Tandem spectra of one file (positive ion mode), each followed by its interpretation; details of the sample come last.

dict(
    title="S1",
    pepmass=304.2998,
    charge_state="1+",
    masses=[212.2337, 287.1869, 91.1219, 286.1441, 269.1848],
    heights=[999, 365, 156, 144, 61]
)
Best ion formula, uncertain: C21H38N+. Much of the strong signal is not assigned to this ion. Elutes at 383 s.

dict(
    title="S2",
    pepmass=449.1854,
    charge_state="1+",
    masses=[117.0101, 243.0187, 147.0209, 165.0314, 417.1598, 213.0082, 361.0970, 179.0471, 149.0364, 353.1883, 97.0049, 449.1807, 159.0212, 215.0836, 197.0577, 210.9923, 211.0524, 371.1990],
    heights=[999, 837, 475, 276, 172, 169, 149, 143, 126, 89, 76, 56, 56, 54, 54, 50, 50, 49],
    annotation=["", "C6H13O6P2+", "C5H8O3P+", "C5H10O4P+", "C19H31O6P2+ (loss of CH4O)", "C5H11O5P2+", "C15H23O6P2+ (loss of C5H12O)", "C6H12O4P+", "C5H10O3P+", "C19H30O4P+ (loss of CH5O3P)", "CH6O3P+", "precursor", "C6H8O3P+", "C10H16O3P+", "", "C5H9O5P2+", "C10H12O3P+", ""]
)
Best ion formula, uncertain: C20H35O7P2+. Estimated probability 0.58. Elutes at 384 s.

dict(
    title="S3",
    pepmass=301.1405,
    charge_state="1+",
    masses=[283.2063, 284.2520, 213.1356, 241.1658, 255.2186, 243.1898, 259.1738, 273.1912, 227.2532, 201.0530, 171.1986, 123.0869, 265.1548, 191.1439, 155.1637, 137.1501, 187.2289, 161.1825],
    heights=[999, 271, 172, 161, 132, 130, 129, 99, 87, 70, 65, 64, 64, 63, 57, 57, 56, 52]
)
Best ion formula, uncertain: C16H22NaO4+. A better scan would help confirm this. Much of the strong signal is not assigned to this ion. Elutes at 389 s.

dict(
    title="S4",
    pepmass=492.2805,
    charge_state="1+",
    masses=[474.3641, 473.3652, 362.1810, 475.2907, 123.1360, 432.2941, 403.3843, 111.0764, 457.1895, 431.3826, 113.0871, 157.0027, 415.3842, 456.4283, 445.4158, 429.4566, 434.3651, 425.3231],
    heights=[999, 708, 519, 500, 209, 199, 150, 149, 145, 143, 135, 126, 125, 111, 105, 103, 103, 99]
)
Composition C23H42NO10+; not identified further. A better scan would help confirm this. Much of the strong signal is not assigned to this ion. Elutes at 390 s.

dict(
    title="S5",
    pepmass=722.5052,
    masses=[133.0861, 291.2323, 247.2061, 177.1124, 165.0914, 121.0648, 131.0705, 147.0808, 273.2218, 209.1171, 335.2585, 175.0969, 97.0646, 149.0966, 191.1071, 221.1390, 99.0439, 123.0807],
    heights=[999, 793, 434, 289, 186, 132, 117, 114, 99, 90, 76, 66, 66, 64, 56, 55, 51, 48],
    annotation=["C6H13O3+", "C19H31O2+", "C17H27O+", "C8H17O4+", "C10H13O2+", "C8H9O+", "C6H11O3+", "C10H11O+", "C19H29O+", "C12H17O3+", "C21H35O3+", "C8H15O4+", "C6H9O+", "C10H13O+", "C12H15O2+", "C10H21O5+", "C5H7O2+", "C8H11O+"]
)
[M+NH4]+ of C37H68O12; a weak lead is CCCCCCCCCc1ccc(OCCOCCOCCOCCOCCOCCOCCOCCOCCOCCOCCO)cc1 or something close to it. Class: Phenol ethers. Estimated probability 0.53. Elutes at 390 s.
Structure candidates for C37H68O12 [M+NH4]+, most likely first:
- CCCCCCCCCc1ccc(OCCOCCOCCOCCOCCOCCOCCOCCOCCOCCOCCO)cc1 (0.39)
- CCCCCCC(C)(C)c1ccc(OCCOCCOCCOCCOCCOCCOCCOCCOCCOCCOCCO)cc1 (0.05)
- CCC(C)CCC(CC)c1ccc(OCCOCCOCCOCCOCCOCCOCCOCCOCCOCCOCCO)cc1 (0.05)
- CCCCCC(C)(CC)c1ccc(OCCOCCOCCOCCOCCOCCOCCOCCOCCOCCOCCO)cc1 (0.04)
- not listed (0.47)

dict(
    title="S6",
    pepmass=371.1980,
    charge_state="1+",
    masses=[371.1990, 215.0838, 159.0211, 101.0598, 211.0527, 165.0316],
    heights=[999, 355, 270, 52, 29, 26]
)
Likely metal adduct ion. Estimated probability 0.51. Elutes at 396 s.

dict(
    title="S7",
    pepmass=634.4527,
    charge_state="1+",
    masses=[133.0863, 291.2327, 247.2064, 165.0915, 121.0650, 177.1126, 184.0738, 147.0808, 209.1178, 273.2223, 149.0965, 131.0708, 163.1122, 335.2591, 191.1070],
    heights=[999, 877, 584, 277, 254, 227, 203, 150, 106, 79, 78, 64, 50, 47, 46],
    annotation=["C6H13O3+", "C19H31O2+", "C17H27O+", "C10H13O2+", "C8H9O+", "C8H17O4+", "C9H12O4+•", "C10H11O+", "C12H17O3+", "C19H29O+", "C10H13O+", "C6H11O3+", "C11H15O+", "C21H35O3+", "C12H15O2+"]
)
[M+NH4]+ of C33H60O10; best candidate, uncertain: Nonoxynol-9, CCCCCCCCCc1ccc(OCCOCCOCCOCCOCCOCCOCCOCCOCCO)cc1. Class: Phenol ethers. Estimated probability 0.52. Elutes at 397 s.
Structure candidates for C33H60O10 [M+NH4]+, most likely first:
- Nonoxynol-9, CCCCCCCCCc1ccc(OCCOCCOCCOCCOCCOCCOCCOCCOCCO)cc1 (0.52)
- CCC(C)CCC(CC)c1ccc(OCCOCCOCCOCCOCCOCCOCCOCCOCCO)cc1 (0.07)
- CCC(C)CC(C)(CC)c1ccc(OCCOCCOCCOCCOCCOCCOCCOCCOCCO)cc1 (0.06)
- CCCCCCC(C)(C)c1ccc(OCCOCCOCCOCCOCCOCCOCCOCCOCCO)cc1 (0.05)
- not listed (0.30)

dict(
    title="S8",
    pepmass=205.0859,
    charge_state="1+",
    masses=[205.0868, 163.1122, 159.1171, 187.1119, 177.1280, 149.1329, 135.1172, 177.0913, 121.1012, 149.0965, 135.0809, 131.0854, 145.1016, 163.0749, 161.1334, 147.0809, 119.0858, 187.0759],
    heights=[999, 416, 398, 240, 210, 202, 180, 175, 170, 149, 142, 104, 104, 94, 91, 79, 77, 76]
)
Best ion formula, uncertain: C12H13O3+. A better scan would help confirm this. Elutes at 398 s.

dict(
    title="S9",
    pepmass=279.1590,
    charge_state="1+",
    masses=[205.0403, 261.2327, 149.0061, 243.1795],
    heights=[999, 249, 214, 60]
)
Composition C16H23O4+; not identified further. A better scan would help confirm this. Much of the strong signal is not assigned to this ion. Elutes at 403 s.

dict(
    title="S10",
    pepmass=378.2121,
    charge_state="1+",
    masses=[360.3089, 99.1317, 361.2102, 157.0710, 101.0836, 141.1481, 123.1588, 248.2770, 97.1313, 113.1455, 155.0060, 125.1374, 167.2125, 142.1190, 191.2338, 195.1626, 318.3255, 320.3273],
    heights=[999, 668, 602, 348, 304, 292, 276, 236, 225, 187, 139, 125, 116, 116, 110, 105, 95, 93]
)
Best ion formula, uncertain: C17H32NO8+. A better scan would help confirm this. Much of the strong signal is not assigned to this ion. Elutes at 403 s.

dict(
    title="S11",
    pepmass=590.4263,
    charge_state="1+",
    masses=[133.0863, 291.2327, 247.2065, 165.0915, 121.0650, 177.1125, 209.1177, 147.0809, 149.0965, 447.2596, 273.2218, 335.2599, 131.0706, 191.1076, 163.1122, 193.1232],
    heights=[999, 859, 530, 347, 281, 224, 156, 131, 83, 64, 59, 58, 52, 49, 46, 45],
    annotation=["", "C19H31O2+", "C17H27O+", "C10H13O2+", "C8H9O+", "", "C12H17O3+", "C10H11O+", "C10H13O+", "C22H39O9+", "C19H29O+", "", "C6H11O3+", "C12H15O2+", "C11H15O+", "C12H17O2+"]
)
[M+NH4]+ of C31H56O9; a weak lead is CCCCCCCCCc1ccc(OCCOCCOCCOCCOCCOCCOCCOCCO)cc1 or something close to it. Class: Phenol ethers. Estimated probability 0.52. Elutes at 404 s.
Structure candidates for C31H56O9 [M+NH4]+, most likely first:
- CCCCCCCCCc1ccc(OCCOCCOCCOCCOCCOCCOCCOCCO)cc1 (0.40)
- CCCCCCC(C)(C)c1ccc(OCCOCCOCCOCCOCCOCCOCCOCCO)cc1 (0.08)
- CCCCC(CCCC)c1ccc(OCCOCCOCCOCCOCCOCCOCCOCCO)cc1 (0.04)
- CCC(C)CCC(CC)c1ccc(OCCOCCOCCOCCOCCOCCOCCOCCO)cc1 (0.04)
- not listed (0.44)

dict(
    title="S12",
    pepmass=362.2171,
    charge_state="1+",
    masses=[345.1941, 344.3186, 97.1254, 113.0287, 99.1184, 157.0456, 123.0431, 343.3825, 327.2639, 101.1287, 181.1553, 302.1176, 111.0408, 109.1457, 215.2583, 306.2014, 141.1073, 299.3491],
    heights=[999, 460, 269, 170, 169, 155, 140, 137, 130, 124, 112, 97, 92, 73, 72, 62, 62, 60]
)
Composition C17H32NO7+; not identified further. A better scan would help confirm this. Much of the strong signal is not assigned to this ion. Elutes at 406 s.

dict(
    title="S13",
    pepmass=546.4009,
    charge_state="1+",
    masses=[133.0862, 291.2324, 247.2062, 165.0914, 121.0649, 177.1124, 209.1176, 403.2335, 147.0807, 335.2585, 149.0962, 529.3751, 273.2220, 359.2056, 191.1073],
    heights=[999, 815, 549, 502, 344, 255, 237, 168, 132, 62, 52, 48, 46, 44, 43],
    annotation=["", "C19H31O2+", "C17H27O+", "C10H13O2+", "C8H9O+", "", "C12H17O3+", "C20H35O8+", "C10H11O+", "", "C10H13O+", "C29H53O8+ (loss of NH3)", "C19H29O+", "C18H31O7+", "C12H15O2+"]
)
[M+NH4]+ of C29H52O8; a weak lead is CCCCCCCCCc1ccc(OCCOCCOCCOCCOCCOCCOCCO)cc1 or something close to it. Estimated probability 0.51. Elutes at 407 s.
Structure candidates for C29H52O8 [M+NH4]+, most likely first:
- CCCCCCCCCc1ccc(OCCOCCOCCOCCOCCOCCOCCO)cc1 (0.21)
- CCCCCCC(C)(C)c1ccc(OCCOCCOCCOCCOCCOCCOCCO)cc1 (0.17)
- not listed (0.62)

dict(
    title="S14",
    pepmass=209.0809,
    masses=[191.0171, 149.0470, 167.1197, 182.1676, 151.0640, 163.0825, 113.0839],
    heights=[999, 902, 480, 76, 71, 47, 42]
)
Best ion formula, uncertain: C11H13O4+. A better scan would help confirm this. Much of the strong signal is not assigned to this ion. Elutes at 408 s.

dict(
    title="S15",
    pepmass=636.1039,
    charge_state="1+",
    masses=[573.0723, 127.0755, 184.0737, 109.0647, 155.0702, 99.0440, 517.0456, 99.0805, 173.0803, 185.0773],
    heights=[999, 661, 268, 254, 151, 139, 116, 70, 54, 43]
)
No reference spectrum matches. No confident formula. Fragments with one fitting formula: 155.0702 C8H11O3+, 127.0755 C7H11O2+, 109.0647 C7H9O+, 99.0805 C6H11O+, 99.0440 C5H7O2+. Elutes at 415 s.

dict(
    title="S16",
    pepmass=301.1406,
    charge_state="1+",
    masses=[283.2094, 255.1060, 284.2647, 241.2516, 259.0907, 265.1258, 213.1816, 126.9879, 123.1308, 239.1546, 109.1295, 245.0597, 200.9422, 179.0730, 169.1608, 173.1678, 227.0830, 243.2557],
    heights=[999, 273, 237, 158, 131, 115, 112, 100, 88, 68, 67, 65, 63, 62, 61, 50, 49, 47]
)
Best ion formula, uncertain: C16H22NaO4+. Much of the strong signal is not assigned to this ion. Elutes at 420 s.

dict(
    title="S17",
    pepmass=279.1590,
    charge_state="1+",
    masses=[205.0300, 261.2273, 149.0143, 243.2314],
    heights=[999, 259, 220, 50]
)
Composition C16H23O4+; not identified further. A better scan would help confirm this. Much of the strong signal is not assigned to this ion. Elutes at 423 s.

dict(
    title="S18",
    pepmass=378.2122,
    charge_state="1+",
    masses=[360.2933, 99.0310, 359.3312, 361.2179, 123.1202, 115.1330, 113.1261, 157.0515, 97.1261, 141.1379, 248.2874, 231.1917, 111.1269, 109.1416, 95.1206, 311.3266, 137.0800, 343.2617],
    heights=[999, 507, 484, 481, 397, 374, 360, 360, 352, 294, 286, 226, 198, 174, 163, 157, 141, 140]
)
Best ion formula, uncertain: C17H32NO8+. A better scan would help confirm this. Much of the strong signal is not assigned to this ion. Elutes at 424 s.

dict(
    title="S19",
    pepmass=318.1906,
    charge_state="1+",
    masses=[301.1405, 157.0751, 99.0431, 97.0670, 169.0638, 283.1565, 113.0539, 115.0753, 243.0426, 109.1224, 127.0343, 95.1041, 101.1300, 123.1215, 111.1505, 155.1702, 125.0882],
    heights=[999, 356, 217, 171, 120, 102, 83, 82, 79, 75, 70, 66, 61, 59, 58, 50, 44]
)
Composition C15H28NO6+; not identified further. A better scan would help confirm this. Much of the strong signal is not assigned to this ion. Elutes at 424 s.

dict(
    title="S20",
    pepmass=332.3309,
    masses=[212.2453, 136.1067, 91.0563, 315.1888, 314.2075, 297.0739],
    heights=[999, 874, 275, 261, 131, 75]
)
Best ion formula, uncertain: C23H42N+. A better scan would help confirm this. Much of the strong signal is not assigned to this ion. Elutes at 425 s.

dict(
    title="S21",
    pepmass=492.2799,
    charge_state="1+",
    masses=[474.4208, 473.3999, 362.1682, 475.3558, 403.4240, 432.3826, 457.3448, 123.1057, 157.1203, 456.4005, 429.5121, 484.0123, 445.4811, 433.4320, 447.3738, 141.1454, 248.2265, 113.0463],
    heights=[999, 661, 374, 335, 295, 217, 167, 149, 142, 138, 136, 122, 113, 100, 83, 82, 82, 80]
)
Composition C23H42NO10+; not identified further. A better scan would help confirm this. Much of the strong signal is not assigned to this ion. Elutes at 428 s.

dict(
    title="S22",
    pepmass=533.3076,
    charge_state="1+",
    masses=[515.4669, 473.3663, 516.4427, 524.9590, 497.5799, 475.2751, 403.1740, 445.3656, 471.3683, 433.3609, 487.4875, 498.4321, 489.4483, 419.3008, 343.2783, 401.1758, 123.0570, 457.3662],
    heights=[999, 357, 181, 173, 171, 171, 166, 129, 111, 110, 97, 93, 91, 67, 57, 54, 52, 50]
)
Best ion formula, uncertain: C28H46NaO8+. Much of the strong signal is not assigned to this ion. Elutes at 429 s.

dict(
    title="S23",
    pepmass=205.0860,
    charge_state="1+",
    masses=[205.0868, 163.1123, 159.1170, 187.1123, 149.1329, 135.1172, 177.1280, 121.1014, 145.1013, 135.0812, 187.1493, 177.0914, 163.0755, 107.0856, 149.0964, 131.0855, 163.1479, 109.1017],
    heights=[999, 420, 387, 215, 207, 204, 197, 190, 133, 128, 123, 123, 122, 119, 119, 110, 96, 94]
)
Best ion formula, uncertain: C12H13O3+. A better scan would help confirm this. Elutes at 431 s.

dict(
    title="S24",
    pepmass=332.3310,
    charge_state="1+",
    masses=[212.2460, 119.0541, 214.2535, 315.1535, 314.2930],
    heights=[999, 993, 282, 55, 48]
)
Composition C23H42N+; not identified further. A better scan would help confirm this. Much of the strong signal is not assigned to this ion. Elutes at 446 s.

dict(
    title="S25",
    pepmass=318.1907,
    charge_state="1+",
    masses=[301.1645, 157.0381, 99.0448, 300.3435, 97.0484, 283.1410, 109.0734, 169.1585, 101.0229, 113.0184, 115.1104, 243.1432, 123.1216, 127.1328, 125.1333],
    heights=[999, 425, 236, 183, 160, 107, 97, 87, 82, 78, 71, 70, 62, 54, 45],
    annotation=["C15H25O6+ (loss of NH3)", "C6H7NO4+•", "C5H7O2+", "", "", "", "", "C11H21O+", "C4H5O3+", "", "", "", "", "", "C9H17+"]
)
Best ion formula, uncertain: C15H28NO6+. Estimated probability 0.52. Elutes at 446 s.

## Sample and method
Source: Homo sapiens
MS platform: LTQ Orbitrap Velos
Study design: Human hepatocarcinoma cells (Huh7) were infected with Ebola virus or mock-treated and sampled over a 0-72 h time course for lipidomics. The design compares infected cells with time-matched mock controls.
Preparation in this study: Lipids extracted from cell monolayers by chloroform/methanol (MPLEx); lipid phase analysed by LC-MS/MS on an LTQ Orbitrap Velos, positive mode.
Run details: treatment: mock infection (no virus); time: 48 h; method: lipidomics LC-MS/MS positive mode, LTQ Orbitrap Velos; material: hepatocarcinoma cell line cells; extract: chloroform/methanol lipid phase (MPLEx)
Study: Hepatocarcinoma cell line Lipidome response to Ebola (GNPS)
